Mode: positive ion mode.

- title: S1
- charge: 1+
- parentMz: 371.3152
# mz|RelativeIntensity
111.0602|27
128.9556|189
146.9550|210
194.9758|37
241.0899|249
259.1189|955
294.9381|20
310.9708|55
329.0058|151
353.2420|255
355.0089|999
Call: The ion is C22H43O4+. A better scan would help confirm this. Some main peaks are unassigned, so the spectrum may be mixed. Retention 27.2 min.

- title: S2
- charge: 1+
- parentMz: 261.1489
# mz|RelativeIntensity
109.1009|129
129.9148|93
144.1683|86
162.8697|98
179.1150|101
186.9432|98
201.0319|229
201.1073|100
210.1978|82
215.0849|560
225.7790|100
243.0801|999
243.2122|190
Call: Tentative composition C16H21O3+. This ion alone may not settle the call. Retention 29.7 min.

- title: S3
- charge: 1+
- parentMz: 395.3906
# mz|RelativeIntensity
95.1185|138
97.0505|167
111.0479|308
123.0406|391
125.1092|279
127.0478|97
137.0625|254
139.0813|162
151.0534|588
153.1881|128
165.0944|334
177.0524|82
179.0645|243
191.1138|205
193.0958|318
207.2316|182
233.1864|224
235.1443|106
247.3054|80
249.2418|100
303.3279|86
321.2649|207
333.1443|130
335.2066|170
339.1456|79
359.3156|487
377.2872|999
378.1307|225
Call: The ion is C26H51O2+. A better scan would help confirm this. Some main peaks are unassigned, so the spectrum may be mixed. Retention 27.8 min.

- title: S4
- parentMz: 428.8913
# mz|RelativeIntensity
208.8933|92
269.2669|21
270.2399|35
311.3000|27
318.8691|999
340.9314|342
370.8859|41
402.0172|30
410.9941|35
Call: Likely inorganic or metal-containing ion. Retention 27.1 min.

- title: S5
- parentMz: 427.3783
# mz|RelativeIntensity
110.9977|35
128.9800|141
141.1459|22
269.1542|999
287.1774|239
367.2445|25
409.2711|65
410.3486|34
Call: The ion is C26H51O4+. A better scan would help confirm this. Some main peaks are unassigned, so the spectrum may be mixed. Retention 28.5 min.

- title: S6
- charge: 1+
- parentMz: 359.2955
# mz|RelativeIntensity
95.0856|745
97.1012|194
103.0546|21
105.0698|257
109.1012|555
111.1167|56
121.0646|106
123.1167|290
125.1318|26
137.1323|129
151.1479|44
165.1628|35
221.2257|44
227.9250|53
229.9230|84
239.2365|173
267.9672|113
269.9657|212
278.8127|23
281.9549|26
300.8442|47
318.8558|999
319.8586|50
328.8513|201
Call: The ion is C24H39O2+. Retention 31.8 min.
Peak assignments: 239.2365 = C16H31O+; 221.2257 = C16H29+; 151.1479 = C11H19+; 137.1323 = C10H17+; 123.1167 = C9H15+; 121.0646 = C8H9O+; 111.1167 = C8H15+; 109.1012 = C8H13+; 105.0698 = C8H9+; 97.1012 = C7H13+; 95.0856 = C7H11+
Structure candidates, most likely first: 1-Phenyloctadecane-1,3-dione, CCCCCCCCCCCCCCCC(=O)CC(=O)c1ccccc1 as [M+H]+ (0.12); [(2R)-2-hydroxy-2-phenylethyl] hexadecanoate, CCCCCCCCCCCCCCCC(=O)OCC(O)c1ccccc1 as [M+H-H2O]+ (0.04); (4-ethenylphenyl) hexadecanoate, C=Cc1ccc(OC(=O)CCCCCCCCCCCCCCC)cc1 as [M+H]+ (0.03); [(Z)-2-phenylethenyl] hexadecanoate, CCCCCCCCCCCCCCCC(=O)OC=Cc1ccccc1 as [M+H]+ (in silico) (0.03); something else (0.78)

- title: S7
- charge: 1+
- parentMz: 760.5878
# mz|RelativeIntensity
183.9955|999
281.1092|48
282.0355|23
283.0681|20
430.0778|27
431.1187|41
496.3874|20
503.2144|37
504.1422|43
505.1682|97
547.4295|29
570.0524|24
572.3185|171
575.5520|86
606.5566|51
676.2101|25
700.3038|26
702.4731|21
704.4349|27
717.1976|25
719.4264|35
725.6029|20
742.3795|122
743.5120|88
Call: Tentatively the lipid PC 34:1 (C42H82NO8P, [M+H]+). A better scan would help confirm this. Retention 27.7 min.
Peak assignments: 606.5566 = C35H77NO4P+; 575.5520 = C35H76O3P+

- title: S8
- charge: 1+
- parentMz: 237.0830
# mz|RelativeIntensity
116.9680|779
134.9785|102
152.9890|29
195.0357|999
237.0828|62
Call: Likely calcium adduct ion: CaC8H21O3S+. Retention 30.6 min.

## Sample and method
Organism or sample type: Homo sapiens
Mass spectrometer: LTQ Orbitrap Velos
Extract: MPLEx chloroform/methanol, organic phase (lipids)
Material: cultured lung cells, lipid extract
Treatment: pandemic H1N1 influenza virus (Cal04)
Method: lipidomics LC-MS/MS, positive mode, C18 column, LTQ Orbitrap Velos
Time: 24 h
Strain: Calu-3
Title: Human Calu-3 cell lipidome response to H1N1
Tags: omics, lipidomics, H7N9
Repository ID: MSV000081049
